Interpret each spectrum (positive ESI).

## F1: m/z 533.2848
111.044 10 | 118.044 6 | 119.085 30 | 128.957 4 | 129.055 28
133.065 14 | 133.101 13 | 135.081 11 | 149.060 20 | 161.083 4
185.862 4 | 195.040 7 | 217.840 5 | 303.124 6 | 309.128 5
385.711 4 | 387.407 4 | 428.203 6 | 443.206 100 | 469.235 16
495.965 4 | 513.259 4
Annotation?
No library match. No confident formula. Low-mass fragments fit 133.101 C10H13+, 129.055 C6H9O3+, 119.085 C9H11+, 111.044 C6H7O2+. tR 3.6 min.

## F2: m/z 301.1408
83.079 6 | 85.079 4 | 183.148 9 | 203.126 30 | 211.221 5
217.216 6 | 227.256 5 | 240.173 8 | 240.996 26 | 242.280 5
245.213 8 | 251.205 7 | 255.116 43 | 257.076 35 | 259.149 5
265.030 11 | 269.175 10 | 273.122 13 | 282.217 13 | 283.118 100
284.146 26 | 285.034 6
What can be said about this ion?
Best ion formula, uncertain: C16H22NaO4+. This ion alone may not settle the call. tR 3.0 min.

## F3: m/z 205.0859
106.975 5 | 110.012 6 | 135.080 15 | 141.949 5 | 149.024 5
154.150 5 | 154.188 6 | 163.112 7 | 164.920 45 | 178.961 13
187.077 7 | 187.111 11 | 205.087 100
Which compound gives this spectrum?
Best ion formula, uncertain: C12H13O3+. A better scan would help confirm this. tR 3.2 min.

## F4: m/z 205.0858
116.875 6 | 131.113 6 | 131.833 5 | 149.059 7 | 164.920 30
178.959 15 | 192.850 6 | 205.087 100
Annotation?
Best ion formula, uncertain: C12H13O3+. A better scan would help confirm this. tR 3.4 min.

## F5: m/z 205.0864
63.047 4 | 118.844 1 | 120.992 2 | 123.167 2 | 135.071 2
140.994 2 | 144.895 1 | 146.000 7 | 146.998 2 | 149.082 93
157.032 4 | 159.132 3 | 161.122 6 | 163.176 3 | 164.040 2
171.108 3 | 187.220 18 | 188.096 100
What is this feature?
Likely inorganic or metal-containing ion. A better scan would help confirm this. tR 2.5 min.

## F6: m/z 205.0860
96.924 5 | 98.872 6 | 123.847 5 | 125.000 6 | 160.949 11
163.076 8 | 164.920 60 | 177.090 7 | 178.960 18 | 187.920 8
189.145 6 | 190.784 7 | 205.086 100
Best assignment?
Best ion formula, uncertain: C12H13O3+. A better scan would help confirm this. tR 2.0 min.

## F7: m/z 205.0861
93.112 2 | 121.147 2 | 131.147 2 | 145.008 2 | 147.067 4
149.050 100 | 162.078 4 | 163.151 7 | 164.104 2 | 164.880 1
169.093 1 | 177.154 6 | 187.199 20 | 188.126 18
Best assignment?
Best ion formula, uncertain: C12H13O3+. A better scan would help confirm this. Some main peaks are unassigned, so the spectrum may be mixed. tR 2.9 min.

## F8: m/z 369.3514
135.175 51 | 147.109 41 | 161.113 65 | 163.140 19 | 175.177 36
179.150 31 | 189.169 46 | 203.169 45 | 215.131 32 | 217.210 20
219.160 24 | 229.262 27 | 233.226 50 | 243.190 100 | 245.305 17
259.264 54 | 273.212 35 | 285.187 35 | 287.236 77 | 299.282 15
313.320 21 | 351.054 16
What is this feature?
Composition C27H45+; not identified further. A better scan would help confirm this. Some main peaks are unassigned, so the spectrum may be mixed. tR 1.9 min.

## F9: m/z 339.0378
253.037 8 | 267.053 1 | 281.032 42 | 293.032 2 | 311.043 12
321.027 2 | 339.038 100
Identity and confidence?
Likely metal adduct ion. tR 2.3 min.

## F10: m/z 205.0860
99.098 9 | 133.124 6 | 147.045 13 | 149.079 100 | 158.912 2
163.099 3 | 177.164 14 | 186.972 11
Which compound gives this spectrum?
Best ion formula, uncertain: C12H13O3+. A better scan would help confirm this. Some main peaks are unassigned, so the spectrum may be mixed. tR 2.0 min.

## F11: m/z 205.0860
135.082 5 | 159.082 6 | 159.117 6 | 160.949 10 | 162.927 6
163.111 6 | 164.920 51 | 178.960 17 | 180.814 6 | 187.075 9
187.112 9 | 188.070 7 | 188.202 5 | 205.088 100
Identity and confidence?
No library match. No confident formula. Neutral losses: H2O to 187.075, CH2O2 to 159.082. tR 3.0 min.

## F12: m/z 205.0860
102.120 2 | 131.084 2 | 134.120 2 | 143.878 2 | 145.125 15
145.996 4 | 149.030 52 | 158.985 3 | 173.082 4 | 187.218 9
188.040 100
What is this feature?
Best ion formula, uncertain: C12H13O3+. A better scan would help confirm this. Some main peaks are unassigned, so the spectrum may be mixed. tR 2.4 min.

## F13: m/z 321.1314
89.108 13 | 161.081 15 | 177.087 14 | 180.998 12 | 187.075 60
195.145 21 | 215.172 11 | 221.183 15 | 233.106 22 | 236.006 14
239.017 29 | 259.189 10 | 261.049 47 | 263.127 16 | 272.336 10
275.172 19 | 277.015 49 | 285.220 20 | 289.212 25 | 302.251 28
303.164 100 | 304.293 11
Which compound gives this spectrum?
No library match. No confident formula. Low-mass fragments fit 161.081 C7H13O4+, 89.108 C4H13N2+. tR 2.8 min.

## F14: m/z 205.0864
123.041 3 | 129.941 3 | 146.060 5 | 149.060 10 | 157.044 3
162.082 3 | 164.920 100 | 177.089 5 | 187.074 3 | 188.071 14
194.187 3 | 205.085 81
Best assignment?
Likely inorganic or metal-containing ion. A better scan would help confirm this. tR 2.5 min.

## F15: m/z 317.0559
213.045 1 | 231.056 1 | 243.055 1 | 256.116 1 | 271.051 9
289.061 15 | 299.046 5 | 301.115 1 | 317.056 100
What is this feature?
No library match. Candidate ion formulas, none certain: C13H14N2NaO4S+, score 0.53. If right, neutral C13H14N2O4S, [M+Na]+. Under C13H14N2NaO4S+: main product ions: 299.046 C13H12N2NaO3S+, 289.061 C12H14N2NaO3S+, 271.051 C12H12N2NaO2S+, 243.055 C11H12N2NaOS+, 231.056 C10H12N2NaOS+. Neutral losses: H2O to 299.046, CO to 289.061, CH2O2 to 271.051. tR 2.3 min.

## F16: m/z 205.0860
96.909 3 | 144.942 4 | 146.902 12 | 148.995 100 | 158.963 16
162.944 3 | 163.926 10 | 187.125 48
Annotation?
Best ion formula, uncertain: C12H13O3+. A better scan would help confirm this. Some main peaks are unassigned, so the spectrum may be mixed. tR 1.6 min.

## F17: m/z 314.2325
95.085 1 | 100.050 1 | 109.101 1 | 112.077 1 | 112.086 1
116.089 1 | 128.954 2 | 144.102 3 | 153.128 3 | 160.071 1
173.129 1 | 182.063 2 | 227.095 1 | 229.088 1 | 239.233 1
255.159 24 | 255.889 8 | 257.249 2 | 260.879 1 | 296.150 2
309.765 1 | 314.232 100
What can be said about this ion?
Best ion formula, uncertain: C17H32NO4+. tR 3.3 min.
Peaks: m/z 314.232 precursor; m/z 255.159 C14H23O4+; m/z 153.128 C10H17O+; m/z 144.102 C7H14NO2+; m/z 109.101 C8H13+; m/z 95.085 C7H11+

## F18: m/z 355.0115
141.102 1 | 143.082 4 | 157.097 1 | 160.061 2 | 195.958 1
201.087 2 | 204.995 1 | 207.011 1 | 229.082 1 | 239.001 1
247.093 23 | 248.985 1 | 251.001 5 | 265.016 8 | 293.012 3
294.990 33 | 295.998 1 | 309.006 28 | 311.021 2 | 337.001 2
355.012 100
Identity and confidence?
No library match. No confident formula. Neutral losses: CH2O2 to 309.006, C2H4O2 to 294.990. Low-mass fragments fit 143.082 C6H11N2O2+. tR 2.0 min.

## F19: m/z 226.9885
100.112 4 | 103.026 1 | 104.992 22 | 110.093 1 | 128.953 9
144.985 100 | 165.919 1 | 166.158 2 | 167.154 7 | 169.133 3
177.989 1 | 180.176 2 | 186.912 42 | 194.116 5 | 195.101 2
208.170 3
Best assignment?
Likely inorganic or metal-containing ion. tR 2.7 min.

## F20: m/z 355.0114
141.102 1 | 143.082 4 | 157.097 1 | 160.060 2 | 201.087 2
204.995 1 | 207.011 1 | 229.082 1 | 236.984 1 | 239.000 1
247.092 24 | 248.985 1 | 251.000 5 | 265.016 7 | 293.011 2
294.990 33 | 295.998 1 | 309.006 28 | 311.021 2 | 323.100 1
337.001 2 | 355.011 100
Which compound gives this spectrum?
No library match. No confident formula. Neutral losses: CH2O2 to 309.006, C2H4O2 to 294.990. Low-mass fragments fit 143.082 C6H11N2O2+. tR 2.3 min.

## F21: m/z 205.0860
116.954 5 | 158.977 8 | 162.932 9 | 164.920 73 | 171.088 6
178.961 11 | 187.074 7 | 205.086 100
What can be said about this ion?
Best ion formula, uncertain: C12H13O3+. A better scan would help confirm this. tR 1.5 min.

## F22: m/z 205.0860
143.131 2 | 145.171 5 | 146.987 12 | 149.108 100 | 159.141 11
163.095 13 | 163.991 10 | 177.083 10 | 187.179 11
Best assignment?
Best ion formula, uncertain: C12H13O3+. A better scan would help confirm this. Some main peaks are unassigned, so the spectrum may be mixed. tR 1.8 min.

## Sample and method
Organism or sample type: Homo sapiens
Study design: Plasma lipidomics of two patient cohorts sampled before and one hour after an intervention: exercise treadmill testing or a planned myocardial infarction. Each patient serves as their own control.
Sample metadata: material: plasma; extract: modified Folch chloroform/methanol; method: LC-MS positive mode, Orbitrap Velos, CSH column
Title: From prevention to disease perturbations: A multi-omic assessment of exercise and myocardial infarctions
